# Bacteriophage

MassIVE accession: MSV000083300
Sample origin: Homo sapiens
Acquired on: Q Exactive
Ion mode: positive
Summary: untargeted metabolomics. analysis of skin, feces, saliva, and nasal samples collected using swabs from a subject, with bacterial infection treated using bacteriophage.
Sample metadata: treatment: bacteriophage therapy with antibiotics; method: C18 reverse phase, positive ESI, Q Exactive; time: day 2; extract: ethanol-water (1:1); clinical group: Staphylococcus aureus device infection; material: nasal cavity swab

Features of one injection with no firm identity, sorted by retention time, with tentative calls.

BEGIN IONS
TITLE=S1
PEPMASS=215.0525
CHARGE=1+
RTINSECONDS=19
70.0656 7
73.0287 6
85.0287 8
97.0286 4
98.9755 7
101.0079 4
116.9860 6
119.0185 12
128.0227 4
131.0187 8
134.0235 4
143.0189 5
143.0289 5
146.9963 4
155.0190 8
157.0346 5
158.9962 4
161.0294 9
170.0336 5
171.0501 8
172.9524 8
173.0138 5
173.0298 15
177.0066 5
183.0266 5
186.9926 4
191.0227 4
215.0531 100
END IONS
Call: Precursor loses CH4O to 183.0266. By mass alone: 85.0287 C4H5O2+, 73.0287 C3H5O2+.

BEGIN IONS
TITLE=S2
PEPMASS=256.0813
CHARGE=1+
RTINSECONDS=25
50.9982 5
85.0285 15 C4H5O2+
87.0440 11 C4H7O2+
95.0985 7
96.0446 8 C5H6NO+
97.0286 13 C5H5O2+
108.0443 9 C6H6NO+
114.0550 16 C5H8NO2+
124.0394 30 C6H6NO2+
126.0550 27 C6H8NO2+
126.0866 6
130.0500 7 C5H8NO3+
155.0811 41
164.0703 10 C9H10NO2+ (loss of C2H4O4)
170.0452 21 C7H8NO4+ (loss of C4H6O2)
178.0856 11 C10H12NO2+ (loss of CH2O4)
191.0215 8 C9H5NO4+•
192.0653 14 C10H10NO3+ (loss of CH2O2 + H2O)
220.0606 9 C11H10NO4+ (loss of 2 H2O)
238.0704 28 C11H12NO5+ (loss of H2O)
238.0904 10
256.0811 100 precursor
END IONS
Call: Ion formula probably C11H14NO6+. Confidence 0.76.

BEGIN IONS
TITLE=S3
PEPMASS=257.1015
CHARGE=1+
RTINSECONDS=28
71.0494 6 C4H7O+
73.0285 8 C3H5O2+
79.0545 4 C6H7+
85.0286 6 C4H5O2+
89.0602 7 C4H9O2+
97.0285 4 C5H5O2+
99.0440 4 C5H7O2+
107.0494 8 C7H7O+
111.0438 5 C6H7O2+
125.0598 16 C7H9O2+
127.0395 5 C6H7O3+
141.0548 6 C7H9O3+
147.0439 5 C9H7O2+
151.1470 4
153.0547 95 C8H9O3+
154.0271 5
158.9970 4
167.0703 41 C9H11O3+ (loss of C3H6O3)
169.0497 100 C8H9O4+ (loss of C4H8O2)
170.0573 22 C8H10O4+•
172.9536 4
173.0118 5
177.0557 5
194.0432 4
207.0652 13 C11H11O4+ (loss of CH6O2)
239.0549 8
239.1024 12
257.1006 23 precursor
END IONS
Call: Ion formula probably C12H17O6+. Confidence 0.56.

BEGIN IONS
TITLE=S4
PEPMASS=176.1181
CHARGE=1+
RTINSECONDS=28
70.0656 4 C4H8N+
73.0287 1
81.0337 3
82.0652 13 C5H8N+ (loss of C5H6N2)
83.0608 2 C4H7N2+ (loss of C6H7N)
87.0443 4
94.0651 13 C6H8N+ (loss of C4H6N2)
95.0603 39 C5H7N2+ (loss of C5H7N)
102.0918 2
113.0710 4
115.0868 1
116.0706 3
124.0394 4
128.0234 1
130.1132 1
132.0808 6 C9H10N+ (loss of CH4N2)
148.0393 2
148.0757 2
149.1077 2 C9H13N2+ (loss of HCN)
158.0618 2
159.0764 10
159.0919 4 C10H11N2+ (loss of NH3)
176.1182 100 precursor
END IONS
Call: Likely formula C10H13N3 ([M+H]+, ion C10H14N3+). Confidence 0.86.

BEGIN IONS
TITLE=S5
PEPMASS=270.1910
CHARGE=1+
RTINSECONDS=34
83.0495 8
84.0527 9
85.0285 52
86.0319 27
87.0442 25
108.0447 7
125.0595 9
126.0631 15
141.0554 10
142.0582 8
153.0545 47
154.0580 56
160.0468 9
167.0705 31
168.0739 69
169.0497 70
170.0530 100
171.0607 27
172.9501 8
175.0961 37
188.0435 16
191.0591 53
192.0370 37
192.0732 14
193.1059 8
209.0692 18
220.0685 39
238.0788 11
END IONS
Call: Ion formula probably C12H24N5O2+. This scan alone may not settle the call. Much of the strong signal is not assigned to this ion.

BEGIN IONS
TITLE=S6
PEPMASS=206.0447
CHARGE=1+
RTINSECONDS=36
87.0443 3
178.0501 100 C9H8NO3+ (loss of CO)
206.0450 100 precursor
END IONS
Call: Likely formula C10H7NO4 ([M+H]+, ion C10H8NO4+). This scan alone may not settle the call. Confidence 0.83.
Possible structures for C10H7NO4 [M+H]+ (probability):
0.43 xanthurenic acid, O=C(O)c1cc(O)c2cccc(O)c2n1
0.57 none of these

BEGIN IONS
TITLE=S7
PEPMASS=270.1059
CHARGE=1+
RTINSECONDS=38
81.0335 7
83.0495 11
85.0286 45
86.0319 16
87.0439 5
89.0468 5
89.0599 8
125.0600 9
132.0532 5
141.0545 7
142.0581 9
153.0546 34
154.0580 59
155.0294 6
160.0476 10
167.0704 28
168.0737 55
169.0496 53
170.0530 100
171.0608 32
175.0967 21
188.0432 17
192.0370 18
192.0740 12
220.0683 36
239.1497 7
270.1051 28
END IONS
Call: By mass alone: 141.0545 C7H9O3+, 89.0599 C4H9O2+, 87.0439 C4H7O2+, 85.0286 C4H5O2+, 83.0495 C5H7O+, 81.0335 C5H5O+.

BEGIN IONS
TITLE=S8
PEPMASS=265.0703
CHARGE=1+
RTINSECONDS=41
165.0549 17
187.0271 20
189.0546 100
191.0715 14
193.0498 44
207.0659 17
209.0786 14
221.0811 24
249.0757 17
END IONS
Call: Candidate ion formulas, none certain: C13H13O6+ (65% of fragment height). Top candidate: [M+H]+ of C13H12O6. If C13H13O6+: fragments: 221.0811 C12H13O4+, 207.0659 C11H11O4+, 193.0498 C10H9O4+, 189.0546 C11H9O3+, 165.0549 C9H9O3+. Precursor loses CO2 to 221.0811.

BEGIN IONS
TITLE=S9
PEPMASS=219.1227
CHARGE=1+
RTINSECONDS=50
54.9963 3
87.0442 100 C4H7O2+
172.9428 9
187.0588 21
190.9538 10
END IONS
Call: Ion formula probably C10H19O5+. Confidence 0.63.

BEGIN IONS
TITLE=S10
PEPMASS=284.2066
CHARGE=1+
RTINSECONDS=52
75.9214 4
77.9538 4
89.0598 96 C4H9O2+
98.9210 4
112.0555 5
133.0860 72 C6H13O3+
151.0970 5 C6H15O4+
162.0236 5
164.9204 9
167.9730 5
177.1117 10
199.1712 5
225.0761 7
239.1491 100 C10H23O6+ (loss of C2H7N)
248.2237 6
END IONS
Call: [M+NH4]+ of C12H26O6; best candidate, uncertain: 3,6,9,12,15-Pentaoxaheptadecan-1-ol, CCOCCOCCOCCOCCOCCO. Confidence 0.53.
Possible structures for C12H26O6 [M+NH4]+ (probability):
0.53 3,6,9,12,15-Pentaoxaheptadecan-1-ol, CCOCCOCCOCCOCCOCCO
0.47 none of these

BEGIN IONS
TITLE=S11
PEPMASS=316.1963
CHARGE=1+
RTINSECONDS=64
58.0655 13
87.0442 100 C4H7O2+
159.0653 7 C7H11O4+
175.0966 20
176.0925 6
216.1230 35 C10H18NO4+
218.2716 6
278.7509 6
299.9505 7
END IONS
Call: Ion formula probably C12H30NO8+. This ion alone may not settle the call. Confidence 0.60.

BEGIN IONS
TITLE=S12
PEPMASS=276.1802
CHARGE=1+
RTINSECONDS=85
87.0442 35 C4H7O2+
113.0594 6 C6H9O2+
141.0553 4 C7H9O3+
155.0708 14
157.0861 20 C8H13O3+
171.1022 8 C9H15O3+
198.0555 5
199.0964 100 C10H15O4+ (loss of C3H11NO)
217.1075 20 C10H17O5+ (loss of C3H9N)
230.9386 5
276.1808 76 precursor
END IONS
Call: Likely formula C13H26NO5 ([M]+, ion C13H26NO5+). Confidence 0.71.
Possible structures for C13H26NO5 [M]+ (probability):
0.13 C[N+](C)(C)CCOC(=O)CC(O)CCCCC(=O)O (in silico)
0.87 none of these

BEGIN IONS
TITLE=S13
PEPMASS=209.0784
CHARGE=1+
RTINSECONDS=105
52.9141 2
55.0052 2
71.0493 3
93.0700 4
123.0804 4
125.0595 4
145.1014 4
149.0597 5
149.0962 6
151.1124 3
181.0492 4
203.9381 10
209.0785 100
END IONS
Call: Reads as inorganic or metal-containing ion. This scan alone may not settle the call. Confidence 0.78.

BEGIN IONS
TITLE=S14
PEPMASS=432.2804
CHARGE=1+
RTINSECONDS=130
73.0288 5 C3H5O2+
87.0442 100 C4H7O2+
89.0598 16 C4H9O2+ from *CCOCCO
113.0595 7 C6H9O2+
131.0703 17 C6H11O3+
133.0860 10 C6H13O3+ from *CCOCCOCCO
157.0866 7 C8H13O3+
175.0963 12 C8H15O4+
219.1232 6 C10H19O5+
351.2009 6 C16H31O8+ (loss of C2H11NO2)
END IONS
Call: Likely Nonaethylene glycol, OCCOCCOCCOCCOCCOCCOCCOCCOCCO (C18H38O10, [M+NH4]+). Confidence 0.79.
Possible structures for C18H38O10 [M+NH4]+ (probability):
0.79 Nonaethylene glycol, OCCOCCOCCOCCOCCOCCOCCOCCOCCO
0.21 none of these

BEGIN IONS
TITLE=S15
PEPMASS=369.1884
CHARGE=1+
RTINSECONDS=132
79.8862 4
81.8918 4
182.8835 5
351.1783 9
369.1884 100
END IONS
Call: Ion formula probably C17H30NaO7+. This scan alone may not settle the call.

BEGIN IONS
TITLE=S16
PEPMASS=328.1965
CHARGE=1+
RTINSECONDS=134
55.9133 4
73.0287 56 C3H5O2+
89.0597 100 C4H9O2+ from *CCOCCO
103.9921 4
110.0716 4
133.0859 59 C6H13O3+ from *CCOCCOCCO
140.0159 4
177.1123 16 C8H17O4+ from *CCOCCOCCOCCO
205.1079 8
239.1489 5 C10H23O6+ (loss of C3H7NO2)
283.1743 36 C12H27O7+ (loss of CH3NO)
311.1718 6
END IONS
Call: Likely O=COCCOCCOCCOCCOCCOCCO (C13H26O8, [M+NH4]+). Confidence 0.75.
Possible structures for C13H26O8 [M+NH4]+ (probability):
0.75 O=COCCOCCOCCOCCOCCOCCO
0.25 none of these

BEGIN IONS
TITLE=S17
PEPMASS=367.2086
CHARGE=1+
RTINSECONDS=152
131.1419 2
146.8434 2
190.0602 2
211.0943 2 C9H16NaO4+
237.8839 2
295.2809 2
309.1677 14 C15H26NaO5+ (loss of C3H6O)
349.1611 5
349.1986 6 C18H30NaO5+ (loss of H2O)
367.2103 100 precursor
END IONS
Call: Ion formula probably C18H32NaO6+. Confidence 0.85.

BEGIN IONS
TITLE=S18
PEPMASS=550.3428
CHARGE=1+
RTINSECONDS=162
59.0497 4 C3H7O+
73.0286 8 C3H5O2+
73.0651 5 C4H9O+
87.0442 100 C4H7O2+
89.0597 41 C4H9O2+
90.0628 3
95.0490 5 C6H7O+
113.0597 21 C6H9O2+
124.0396 7
131.0706 13 C6H11O3+
133.0862 20 C6H13O3+
157.0860 5 C8H13O3+
165.9766 3
175.0962 5 C8H15O4+
219.1247 3
514.9465 4
523.3497 4
END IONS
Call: Likely formula C23H48O13 ([M+NH4]+, ion C23H52NO13+). Confidence 0.74.
Possible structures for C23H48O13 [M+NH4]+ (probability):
0.18 COC(O)COCCOCCOCCOCCOCCOCCOCCOCCOCCOCCO
0.04 OCCOCCOCCOCC(COCCOCCO)(COCCOCCO)COCCOCCO
0.78 none of these

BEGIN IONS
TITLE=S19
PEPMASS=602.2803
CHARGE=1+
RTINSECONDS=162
107.0492 3
131.0492 4
137.0599 2
151.0753 4 C9H11O2+
161.0602 5 C10H9O2+
163.0755 18 C10H11O2+
167.0703 100 C9H11O3+
177.0914 3
179.0702 4 C10H11O3+
181.0854 6 C10H13O3+
187.0753 3
193.0860 25 C11H13O3+
201.0912 3
219.1018 3
233.1172 4 C14H17O3+
237.1118 3
251.1285 2
323.1288 3
355.1540 10
387.1807 8
405.1909 13 C22H29O7+
END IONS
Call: Tentatively COc1cc(CC(CO)C(COC2OC(CO)C(O)C(O)C2O)Cc2cc(OC)c(O)c(OC)c2)cc(OC)c1O or a related isomer (C28H40O13, [M+NH4]+). Confidence 0.51.
Possible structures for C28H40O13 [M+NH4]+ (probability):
0.23 COc1cc(CC(CO)C(COC2OC(CO)C(O)C(O)C2O)Cc2cc(OC)c(O)c(OC)c2)cc(OC)c1O
0.04 COCC(Cc1cc(OC)c(O)c(OC)c1)C(COC1OC(CO)C(O)C(O)C1O)Cc1cc(O)c(O)c(OC)c1
0.03 COc1cc(CC(CO)C(CO)Cc2cc(OC)c(OC3OC(CO)C(O)C(O)C3O)c(OC)c2)cc(OC)c1O
0.70 none of these
